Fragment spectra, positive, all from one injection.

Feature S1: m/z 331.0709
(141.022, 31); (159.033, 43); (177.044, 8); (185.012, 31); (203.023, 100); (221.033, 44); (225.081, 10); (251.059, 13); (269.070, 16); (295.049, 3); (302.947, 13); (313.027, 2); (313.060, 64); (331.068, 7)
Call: Neutral losses: H2O to 313.060, C6H10O4 to 185.012. Candidate ion formulas, none certain: C10H21O8P2+, score 0.54; C11H15N4O6S+, score 0.44. Top candidate: [M+H]+ of C10H20O8P2. If C10H21O8P2+: peaks explained: 313.060 C10H19O7P2+, 269.070 C9H19O5P2+, 251.059 C9H17O4P2+, 225.081 C8H19O3P2+, 221.033 C4H15O6P2+, 203.023 C4H13O5P2+, 185.012 C4H11O4P2+, 177.044 C3H15O4P2+, 159.033 C3H13O3P2+. Elutes at 1.1 min.

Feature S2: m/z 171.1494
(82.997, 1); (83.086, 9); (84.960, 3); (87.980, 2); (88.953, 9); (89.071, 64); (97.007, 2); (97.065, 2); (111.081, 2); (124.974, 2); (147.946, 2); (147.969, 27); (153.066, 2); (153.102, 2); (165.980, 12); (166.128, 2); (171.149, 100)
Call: Ion C9H19N2O+, likely [M+H]+ of C9H18N2O; structure open. Elutes at 2.0 min.
Peak formulas, by exact mass: 83.086 = C6H11+ (loss of C3H8N2O); 89.071 = C3H9N2O+ (loss of C6H10); 171.149 = precursor

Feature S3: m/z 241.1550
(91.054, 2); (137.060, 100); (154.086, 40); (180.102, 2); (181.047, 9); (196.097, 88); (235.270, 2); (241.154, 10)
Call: Ion C12H21N2O3+, likely [M+NH4]+ of C12H17NO3; structure open. Likely class: Phenols. Elutes at 4.3 min.
Ranked candidates for C12H17NO3 [M+NH4]+: N-[2-(3,4-dihydroxyphenyl)ethyl]butanamide, CCCC(=O)NCCc1ccc(O)c(O)c1 (in silico), p=0.21; not listed, p=0.79
Peak formulas, by exact mass: 137.060 = C8H9O2+ (loss of C4H12N2O); 154.086 = C8H12NO2+ (loss of C4H9NO); 196.097 = C10H14NO3+ (loss of C2H7N); 241.154 = precursor

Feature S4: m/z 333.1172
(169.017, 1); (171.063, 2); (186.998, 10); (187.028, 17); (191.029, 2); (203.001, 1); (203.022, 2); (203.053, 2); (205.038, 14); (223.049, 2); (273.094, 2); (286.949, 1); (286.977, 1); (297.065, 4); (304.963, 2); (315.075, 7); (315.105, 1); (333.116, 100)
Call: Best ion formula, uncertain: C12H22NaO9+. A better scan would help confirm this. Elutes at 0.8 min.

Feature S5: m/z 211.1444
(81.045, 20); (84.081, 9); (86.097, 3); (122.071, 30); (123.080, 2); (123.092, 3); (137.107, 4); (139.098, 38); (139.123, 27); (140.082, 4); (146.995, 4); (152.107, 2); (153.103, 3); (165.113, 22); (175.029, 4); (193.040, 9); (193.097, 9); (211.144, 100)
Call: Best ion formula, uncertain: C11H19N2O2+. Another ion of the same compound would help confirm this. Elutes at 0.7 min.

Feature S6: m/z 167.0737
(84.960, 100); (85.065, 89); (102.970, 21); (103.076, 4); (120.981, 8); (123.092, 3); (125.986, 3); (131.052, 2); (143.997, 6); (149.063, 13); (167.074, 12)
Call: Best ion formula, uncertain: C6H15O3S+. This spectrum alone may not be enough to confirm it. Elutes at 0.7 min.

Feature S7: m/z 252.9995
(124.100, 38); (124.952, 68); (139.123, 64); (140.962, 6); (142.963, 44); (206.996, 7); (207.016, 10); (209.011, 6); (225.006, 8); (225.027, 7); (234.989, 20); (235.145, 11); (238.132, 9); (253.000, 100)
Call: Neutral losses: H2O to 234.989, CO to 225.006. Elutes at 1.1 min.

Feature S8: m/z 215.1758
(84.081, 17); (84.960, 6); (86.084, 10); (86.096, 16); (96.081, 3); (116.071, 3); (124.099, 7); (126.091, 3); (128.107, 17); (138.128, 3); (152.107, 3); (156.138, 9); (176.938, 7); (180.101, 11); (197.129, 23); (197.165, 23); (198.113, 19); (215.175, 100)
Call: Ion C11H23N2O2+, likely [M+H]+ of C11H22N2O2; structure open. Likely class: Carboxylic acids and derivatives. Elutes at 1.8 min.
Ranked candidates for C11H22N2O2 [M+H]+: CCCC(=O)NCCCCCNC(C)=O (in silico), p=0.09; CC(=O)NCCCCCNC(C)C(C)=O (in silico), p=0.03; not listed, p=0.88
Peak formulas, by exact mass: 84.081 = C5H10N+ (loss of C6H13NO2); 86.096 = C5H12N+ (loss of C6H11NO2); 96.081 = C6H10N+ (loss of C5H13NO2); 116.071 = C5H10NO2+ (loss of C6H13N); 126.091 = C7H12NO+ (loss of C4H11NO); 128.107 = C7H14NO+ (loss of C4H9NO); 138.128 = C9H16N+ (loss of C2H7NO2); 152.107 = C9H14NO+ (loss of C2H9NO); 156.138 = C9H18NO+ (loss of C2H5NO); 197.165 = C11H21N2O+ (loss of H2O); 215.175 = precursor

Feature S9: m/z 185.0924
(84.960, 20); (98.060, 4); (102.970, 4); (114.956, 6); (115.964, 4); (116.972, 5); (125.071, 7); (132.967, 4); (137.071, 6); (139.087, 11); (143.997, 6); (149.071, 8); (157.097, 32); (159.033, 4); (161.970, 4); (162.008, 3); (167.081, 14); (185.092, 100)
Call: Composition C8H13N2O3+; not identified further. A better scan would help confirm this. Elutes at 0.9 min.
Peak formulas, by exact mass: 98.060 = C5H8NO+ (loss of C3H5NO2); 125.071 = C6H9N2O+ (loss of C2H4O2); 137.071 = C7H9N2O+ (loss of CH4O2); 139.087 = C7H11N2O+ (loss of CH2O2); 149.071 = C8H9N2O+ (loss of 2 H2O); 157.097 = C7H13N2O2+ (loss of CO); 167.081 = C8H11N2O2+ (loss of H2O); 185.092 = precursor

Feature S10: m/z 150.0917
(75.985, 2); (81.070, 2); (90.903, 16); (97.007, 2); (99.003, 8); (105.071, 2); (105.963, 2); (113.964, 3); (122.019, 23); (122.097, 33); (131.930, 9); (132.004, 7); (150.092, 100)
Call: Best ion formula, uncertain: C9H12NO+. Elutes at 2.7 min.

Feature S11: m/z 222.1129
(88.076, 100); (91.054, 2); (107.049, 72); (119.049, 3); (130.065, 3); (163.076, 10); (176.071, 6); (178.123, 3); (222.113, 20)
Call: [M+H]+ of C12H15NO3; a weak lead is 2-(4-hydroxyphenyl)-1-morpholin-4-ylethanone, O=C(Cc1ccc(O)cc1)N1CCOCC1 or something close to it. Likely class: Benzene and substituted derivatives. Elutes at 5.5 min.
Ranked candidates for C12H15NO3 [M+H]+: 2-(4-hydroxyphenyl)-1-morpholin-4-ylethanone, O=C(Cc1ccc(O)cc1)N1CCOCC1, p=0.13; not listed, p=0.87
Peak formulas, by exact mass: 88.076 = C4H10NO+ (loss of C8H6O2); 107.049 = C7H7O+ (loss of C5H9NO2); 163.076 = C10H11O2+ (loss of C2H5NO); 176.071 = C10H10NO2+ (loss of C2H6O); 222.113 = precursor

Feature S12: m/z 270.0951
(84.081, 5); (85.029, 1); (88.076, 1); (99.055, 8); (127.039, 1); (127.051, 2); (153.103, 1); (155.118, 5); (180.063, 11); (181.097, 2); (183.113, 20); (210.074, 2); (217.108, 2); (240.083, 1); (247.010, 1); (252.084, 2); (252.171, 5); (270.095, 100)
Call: Composition C10H17NNaO6+; not identified further. Another ion of the same compound would help confirm this. Elutes at 0.8 min.

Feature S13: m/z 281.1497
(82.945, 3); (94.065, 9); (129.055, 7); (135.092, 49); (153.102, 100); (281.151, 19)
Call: Ion C14H21N2O4+, likely [M+H]+ of C14H20N2O4; structure open. Elutes at 7.4 min.
Peak formulas, by exact mass: 94.065 = C6H8N+ (loss of C8H13NO4); 129.055 = C6H9O3+ (loss of C8H12N2O); 135.092 = C8H11N2+ (loss of C6H10O4); 153.102 = C8H13N2O+ (loss of C6H8O3); 281.151 = precursor

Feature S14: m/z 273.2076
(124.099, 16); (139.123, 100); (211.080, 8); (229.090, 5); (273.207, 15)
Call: Ion C16H25N4+, likely [M+H]+ of C16H24N4; structure open. Elutes at 5.7 min.
Ranked candidates for C16H24N4 [M+H]+: 3-(4-cyclopropylpiperazin-1-yl)-2-phenylpropanimidamide, N=C(N)C(CN1CCN(C2CC2)CC1)c1ccccc1, p=0.13; N=C(N)C(CN1CCN2CCCC2C1)c1ccccc1, p=0.12; not listed, p=0.75
Peak formulas, by exact mass: 139.123 = C8H15N2+ (loss of C8H10N2); 273.207 = precursor

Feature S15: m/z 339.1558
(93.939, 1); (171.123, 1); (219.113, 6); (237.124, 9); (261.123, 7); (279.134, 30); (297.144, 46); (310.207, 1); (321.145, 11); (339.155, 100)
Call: Ion C16H23N2O6+, likely [M+H]+ of C16H22N2O6; structure open. Elutes at 5.6 min.
Peak formulas, by exact mass: 219.113 = C12H15N2O2+ (loss of C4H8O4); 237.124 = C12H17N2O3+ (loss of C4H6O3); 261.123 = C14H17N2O3+ (loss of C2H6O3); 279.134 = C14H19N2O4+ (loss of C2H4O2); 297.144 = C14H21N2O5+ (loss of C2H2O); 321.145 = C16H21N2O5+ (loss of H2O); 339.155 = precursor

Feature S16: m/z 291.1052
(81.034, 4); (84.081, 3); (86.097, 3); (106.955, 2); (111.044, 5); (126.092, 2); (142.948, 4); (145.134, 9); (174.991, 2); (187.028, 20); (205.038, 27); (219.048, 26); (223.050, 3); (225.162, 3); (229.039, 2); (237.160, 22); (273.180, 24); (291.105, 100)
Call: Small ions: 126.092 C7H12NO+, 86.097 C5H12N+, 84.081 C5H10N+, 81.034 C5H5O+. Elutes at 0.8 min.

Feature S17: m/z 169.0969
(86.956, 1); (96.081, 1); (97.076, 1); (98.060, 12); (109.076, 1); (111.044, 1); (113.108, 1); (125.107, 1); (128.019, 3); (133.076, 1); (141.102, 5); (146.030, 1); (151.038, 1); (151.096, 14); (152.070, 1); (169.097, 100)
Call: Ion C8H13N2O2+, likely [M+H]+ of C8H12N2O2; structure open. Elutes at 2.3 min.
Ranked candidates for C8H12N2O2 [M+H]+: Cyclo(-Ala-Pro), CC1N=C(O)C2CCCN2C1=O, p=0.20; not listed, p=0.80
Peak formulas, by exact mass: 96.081 = C6H10N+ (loss of C2H3NO2); 97.076 = C5H9N2+ (loss of C3H4O2); 98.060 = C5H8NO+ (loss of C3H5NO); 109.076 = C6H9N2+ (loss of C2H4O2); 111.044 = C6H7O2+ (loss of C2H6N2); 113.108 = C6H13N2+ (loss of C2O2); 125.107 = C7H13N2+ (loss of CO2); 133.076 = C8H9N2+ (loss of 2 H2O); 141.102 = C7H13N2O+ (loss of CO); 152.070 = C8H10NO2+ (loss of NH3); 169.097 = precursor

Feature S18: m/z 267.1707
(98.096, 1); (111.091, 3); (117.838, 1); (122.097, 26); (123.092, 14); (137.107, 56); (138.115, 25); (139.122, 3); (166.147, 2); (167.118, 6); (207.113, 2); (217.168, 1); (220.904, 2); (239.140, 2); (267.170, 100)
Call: Best ion formula, uncertain: C14H23N2O3+. Elutes at 5.7 min.
Peak formulas, by exact mass: 111.091 = C6H11N2+ (loss of C8H12O3); 122.097 = C8H12N+ (loss of C6H11NO3); 123.092 = C7H11N2+ (loss of C7H12O3); 137.107 = C8H13N2+ (loss of C6H10O3); 139.122 = C8H15N2+ (loss of C6H8O3); 167.118 = C9H15N2O+ (loss of C5H8O2); 207.113 = C11H15N2O2+ (loss of C3H8O); 267.170 = precursor

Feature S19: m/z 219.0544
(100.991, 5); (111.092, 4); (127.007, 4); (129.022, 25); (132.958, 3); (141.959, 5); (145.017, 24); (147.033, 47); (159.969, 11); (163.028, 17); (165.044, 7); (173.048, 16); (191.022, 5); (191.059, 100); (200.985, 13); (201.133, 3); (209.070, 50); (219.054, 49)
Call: Probably not a sample metabolite as such: calcium adduct ion, CaC7H15O5+. Elutes at 1.2 min.

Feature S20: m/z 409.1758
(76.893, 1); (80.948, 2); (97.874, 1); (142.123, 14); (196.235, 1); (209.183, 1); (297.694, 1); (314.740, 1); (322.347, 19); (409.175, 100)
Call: Best ion formula, uncertain: C21H26N2NaO5+. Another ion of the same compound would help confirm this. Elutes at 14.4 min.

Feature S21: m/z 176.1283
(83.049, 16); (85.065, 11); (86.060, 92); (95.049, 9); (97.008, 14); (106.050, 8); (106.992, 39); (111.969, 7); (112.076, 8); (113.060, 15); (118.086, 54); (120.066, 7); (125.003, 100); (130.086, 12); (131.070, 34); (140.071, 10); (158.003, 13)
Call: Ion C8H18NO3+, likely [M+H]+ of C8H17NO3; structure open. Elutes at 1.1 min.
Peak formulas, by exact mass: 83.049 = C5H7O+ (loss of C3H11NO2); 85.065 = C5H9O+ (loss of C3H9NO2); 86.060 = C4H8NO+ (loss of C4H10O2); 95.049 = C6H7O+ (loss of C2H11NO2); 106.050 = C3H8NO3+ (loss of C5H10); 112.076 = C6H10NO+ (loss of C2H8O2); 113.060 = C6H9O2+ (loss of C2H9NO); 118.086 = C5H12NO2+ (loss of C3H6O); 120.066 = C4H10NO3+ (loss of C4H8); 130.086 = C6H12NO2+ (loss of C2H6O); 131.070 = C6H11O3+ (loss of C2H7N)

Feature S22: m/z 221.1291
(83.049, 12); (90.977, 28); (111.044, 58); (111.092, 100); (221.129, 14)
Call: Candidate ion formulas, none certain: C12H17N2O2+, score 0.61. Top candidate: [M+H]+ of C12H16N2O2. If C12H17N2O2+: peaks explained: 111.092 C6H11N2+, 111.044 C6H7O2+, 83.049 C5H7O+. Elutes at 4.7 min.

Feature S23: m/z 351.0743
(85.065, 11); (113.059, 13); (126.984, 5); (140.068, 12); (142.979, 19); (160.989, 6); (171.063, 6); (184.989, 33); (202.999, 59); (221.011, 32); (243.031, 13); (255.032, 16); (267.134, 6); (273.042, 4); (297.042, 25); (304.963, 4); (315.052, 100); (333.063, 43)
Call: Neutral losses: H2O to 333.063, 2 H2O to 315.052, 3 H2O to 297.042. Candidate ion formulas, none certain: C11H22NaO7P2+, score 0.49. Elutes at 0.8 min.

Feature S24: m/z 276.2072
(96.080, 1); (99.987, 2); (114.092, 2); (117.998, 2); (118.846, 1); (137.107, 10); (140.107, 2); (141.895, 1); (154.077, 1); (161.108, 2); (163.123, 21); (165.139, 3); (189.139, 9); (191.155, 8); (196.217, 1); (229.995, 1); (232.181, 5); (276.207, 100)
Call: Best ion formula, uncertain: C16H26N3O+. Elutes at 6.8 min.
Peak formulas, by exact mass: 96.080 = C6H10N+ (loss of C10H16N2O); 114.092 = C6H12NO+ (loss of C10H14N2); 137.107 = C8H13N2+ (loss of C8H13NO); 140.107 = C8H14NO+ (loss of C8H12N2); 161.108 = C10H13N2+ (loss of C6H13NO); 163.123 = C10H15N2+ (loss of C6H11NO); 165.139 = C10H17N2+ (loss of C6H9NO); 189.139 = C12H17N2+ (loss of C4H9NO); 191.155 = C12H19N2+ (loss of C4H7NO); 232.181 = C14H22N3+ (loss of C2H4O); 276.207 = precursor

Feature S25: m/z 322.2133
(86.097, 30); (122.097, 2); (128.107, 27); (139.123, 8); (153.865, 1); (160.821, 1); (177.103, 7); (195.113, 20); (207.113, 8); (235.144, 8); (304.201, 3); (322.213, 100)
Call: Candidate ion formulas, none certain: C17H28N3O3+, score 0.69. Top candidate: [M+H]+ of C17H27N3O3. If C17H28N3O3+: main product ions: 304.201 C17H26N3O2+, 235.144 C13H19N2O2+, 207.113 C11H15N2O2+, 195.113 C10H15N2O2+, 177.103 C10H13N2O+, 139.123 C8H15N2+, 128.107 C7H14NO+, 122.097 C8H12N+, 86.097 C5H12N+. Elutes at 4.7 min.

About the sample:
Organism: Serratia plymuthica
Instrument: Q-Exactive
Preparation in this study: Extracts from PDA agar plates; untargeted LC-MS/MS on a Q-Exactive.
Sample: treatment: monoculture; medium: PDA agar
Data set: Fusarium - Serratia Interaction
MassIVE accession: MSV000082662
